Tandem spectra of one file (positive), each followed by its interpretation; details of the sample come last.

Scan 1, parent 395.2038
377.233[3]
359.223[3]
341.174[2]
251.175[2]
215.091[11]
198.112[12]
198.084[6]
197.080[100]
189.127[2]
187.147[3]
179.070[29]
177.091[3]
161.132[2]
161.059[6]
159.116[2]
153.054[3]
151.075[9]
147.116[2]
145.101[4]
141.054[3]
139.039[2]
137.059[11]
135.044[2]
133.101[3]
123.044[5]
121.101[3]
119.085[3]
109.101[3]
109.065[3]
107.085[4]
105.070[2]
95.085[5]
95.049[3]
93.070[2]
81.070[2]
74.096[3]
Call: Best ion formula, uncertain: C21H31O7+. This scan alone may not settle the call. Confidence 0.59. Eluted at 4.1 min.
Peak formulas, by exact mass: 95.085 = C7H11+ | 107.085 = C8H11+ | 123.044 = C7H7O2+ | 137.059 = C8H9O2+ | 151.075 = C9H11O2+ | 161.059 = C10H9O2+ | 179.070 = C10H11O3+ | 197.080 = C10H13O4+ | 215.091 = C10H15O5+
Chance of each structure for C21H30O7 [M+H]+: Emerone C, Cc1oc(=O)c2c(c1C)OC1(C)C(C2)C(C)C(C)(O)OC1C(O)C(=O)C(C)C, p=0.21 | something else, p=0.79

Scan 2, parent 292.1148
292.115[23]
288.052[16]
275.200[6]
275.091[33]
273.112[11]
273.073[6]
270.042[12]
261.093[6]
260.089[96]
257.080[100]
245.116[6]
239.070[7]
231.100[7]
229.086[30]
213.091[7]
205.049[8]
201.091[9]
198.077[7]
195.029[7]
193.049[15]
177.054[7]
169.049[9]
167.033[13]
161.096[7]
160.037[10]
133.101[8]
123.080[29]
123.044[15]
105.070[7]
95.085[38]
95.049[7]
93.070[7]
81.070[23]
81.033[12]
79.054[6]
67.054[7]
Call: Likely formula C13H19NO5 ([M+Na]+, ion C13H19NNaO5+). Confidence 0.76. Eluted at 4.1 min.
Peak formulas, by exact mass: 67.054 = C5H7+ | 79.054 = C6H7+ | 81.033 = C5H5O+ | 81.070 = C6H9+ | 93.070 = C7H9+ | 95.049 = C6H7O+ | 95.085 = C7H11+ | 105.070 = C8H9+ | 123.044 = C7H7O2+ | 123.080 = C8H11O+ | 133.101 = C10H13+ | 160.037 = C7H7NNaO2+ | 161.096 = C11H13O+ | 167.033 = C8H7O4+ | 169.049 = C8H9O4+ | 177.054 = C10H9O3+ | 193.049 = C10H9O4+ (loss of C3H10NNaO) | 195.029 = C9H7O5+ (loss of C4H12NNa) | 201.091 = C13H13O2+ (loss of H6NNaO3) | 205.049 = C11H9O4+ (loss of C2H10NNaO) | 260.089 = C12H15NNaO4+ (loss of CH4O) | 292.115 = precursor

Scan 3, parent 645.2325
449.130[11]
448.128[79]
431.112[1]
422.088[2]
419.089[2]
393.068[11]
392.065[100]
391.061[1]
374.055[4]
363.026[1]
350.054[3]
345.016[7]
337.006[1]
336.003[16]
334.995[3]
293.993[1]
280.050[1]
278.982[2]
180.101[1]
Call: Best ion formula, uncertain: C33H39O13+. The selected precursor is its M+2 isotope peak. Eluted at 4.1 min.

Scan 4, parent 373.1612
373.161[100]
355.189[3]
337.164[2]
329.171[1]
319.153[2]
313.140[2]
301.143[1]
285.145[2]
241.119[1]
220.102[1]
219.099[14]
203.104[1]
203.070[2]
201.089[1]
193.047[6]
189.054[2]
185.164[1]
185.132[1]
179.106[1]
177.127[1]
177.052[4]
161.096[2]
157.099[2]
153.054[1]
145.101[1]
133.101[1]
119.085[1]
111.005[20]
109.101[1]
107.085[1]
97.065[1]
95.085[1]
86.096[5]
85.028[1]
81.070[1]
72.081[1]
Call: Low-mass fragments fit 145.101 C11H13+, 119.085 C9H11+, 109.101 C8H13+, 95.085 C7H11+, 86.096 C5H12N+, 85.028 C4H5O2+, 72.081 C4H10N+. Possible markers: 86.096 (leucine or isoleucine immonium). Eluted at 4.1 min.

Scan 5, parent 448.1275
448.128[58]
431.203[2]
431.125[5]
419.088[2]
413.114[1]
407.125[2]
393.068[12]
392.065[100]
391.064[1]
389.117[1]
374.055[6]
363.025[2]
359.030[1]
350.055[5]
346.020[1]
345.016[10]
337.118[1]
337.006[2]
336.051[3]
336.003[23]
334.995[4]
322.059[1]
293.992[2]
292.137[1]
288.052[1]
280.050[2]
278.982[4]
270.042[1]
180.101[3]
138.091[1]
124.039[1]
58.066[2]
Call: Likely metal adduct ion. Confidence 0.50. Eluted at 4.1 min.

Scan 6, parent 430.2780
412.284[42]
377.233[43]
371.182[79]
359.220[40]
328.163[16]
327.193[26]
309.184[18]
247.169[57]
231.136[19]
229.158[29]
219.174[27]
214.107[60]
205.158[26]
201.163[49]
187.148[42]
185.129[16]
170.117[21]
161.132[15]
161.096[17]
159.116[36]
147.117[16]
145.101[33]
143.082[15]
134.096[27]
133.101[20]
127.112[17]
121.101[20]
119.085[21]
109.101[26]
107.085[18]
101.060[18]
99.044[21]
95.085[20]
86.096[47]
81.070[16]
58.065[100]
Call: Best ion formula, uncertain: C22H40NO7+. This scan alone may not settle the call. Confidence 0.74. Eluted at 4.1 min.
Peak formulas, by exact mass: 81.070 = C6H9+ | 95.085 = C7H11+ | 99.044 = C5H7O2+ | 101.060 = C5H9O2+ | 107.085 = C8H11+ | 109.101 = C8H13+ | 119.085 = C9H11+ | 127.112 = C8H15O+ | 133.101 = C10H13+ | 145.101 = C11H13+ | 147.117 = C11H15+ | 159.116 = C12H15+ | 161.096 = C11H13O+ | 161.132 = C12H17+ | 170.117 = C9H16NO2+ | 187.148 = C14H19+ | 201.163 = C15H21+ | 205.158 = C14H21O+ | 214.107 = C10H16NO4+ | 219.174 = C15H23O+ | 229.158 = C16H21O+ | 359.220 = C22H31O4+ (loss of H9NO3)

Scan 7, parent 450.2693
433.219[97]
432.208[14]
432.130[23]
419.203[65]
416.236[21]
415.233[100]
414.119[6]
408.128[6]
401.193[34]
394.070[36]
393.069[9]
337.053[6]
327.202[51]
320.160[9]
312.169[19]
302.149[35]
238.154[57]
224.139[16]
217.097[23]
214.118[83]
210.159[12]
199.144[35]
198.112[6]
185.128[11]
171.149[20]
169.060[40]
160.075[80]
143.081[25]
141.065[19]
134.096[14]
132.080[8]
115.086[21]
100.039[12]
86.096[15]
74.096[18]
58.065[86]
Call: [M+NH4]+ of C22H32N4O5; a weak lead is CC(C)CC1NC(=O)C(C)N(C)C(=O)CNC(=O)C(C(O)c2ccccc2)N(C)C1=O or something close to it. Class: Carboxylic acids and derivatives. Confidence 0.51. Eluted at 4.1 min.
Peak formulas, by exact mass: 58.065 = C3H8N+ | 74.096 = C4H12N+ | 86.096 = C5H12N+ | 100.039 = C4H6NO2+ | 115.086 = C5H11N2O+ | 132.080 = C9H10N+ | 134.096 = C9H12N+ | 141.065 = C6H9N2O2+ | 143.081 = C6H11N2O2+ | 160.075 = C10H10NO+ | 169.060 = C7H9N2O3+ | 171.149 = C9H19N2O+ | 185.128 = C9H17N2O2+ | 198.112 = C10H16NO3+ | 199.144 = C10H19N2O2+ | 210.159 = C11H20N3O+ | 214.118 = C9H16N3O3+ | 217.097 = C12H13N2O2+ | 224.139 = C11H18N3O2+ | 238.154 = C12H20N3O2+ | 302.149 = C16H20N3O3+ | 320.160 = C16H22N3O4+ | 327.202 = C15H27N4O4+ | 415.233 = C22H31N4O4+ (loss of H2O + NH3)
Chance of each structure for C22H32N4O5 [M+NH4]+: CC(C)CC1NC(=O)C(C)N(C)C(=O)CNC(=O)C(C(O)c2ccccc2)N(C)C1=O, p=0.35 | something else, p=0.65

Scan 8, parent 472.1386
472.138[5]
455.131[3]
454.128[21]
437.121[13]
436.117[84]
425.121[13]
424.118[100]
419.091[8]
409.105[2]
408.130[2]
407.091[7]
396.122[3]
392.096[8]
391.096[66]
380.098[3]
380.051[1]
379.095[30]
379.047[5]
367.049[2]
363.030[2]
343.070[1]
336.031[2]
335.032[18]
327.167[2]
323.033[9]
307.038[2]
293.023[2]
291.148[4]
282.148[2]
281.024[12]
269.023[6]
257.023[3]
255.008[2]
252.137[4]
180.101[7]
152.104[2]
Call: Precursor loses H2O to 454.128, 2 H2O to 436.117. Eluted at 4.1 min.

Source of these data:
Sample origin: Alternaria
Acquired on: Q Exactive
Preparation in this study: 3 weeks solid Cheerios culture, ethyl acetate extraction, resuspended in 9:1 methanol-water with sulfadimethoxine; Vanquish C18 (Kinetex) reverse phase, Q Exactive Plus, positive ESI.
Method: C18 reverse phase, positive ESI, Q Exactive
Time: 3 weeks
Material: fungal culture extract
Extract: ethyl acetate
Data set: Chemical and Genetic Fungal Diversity
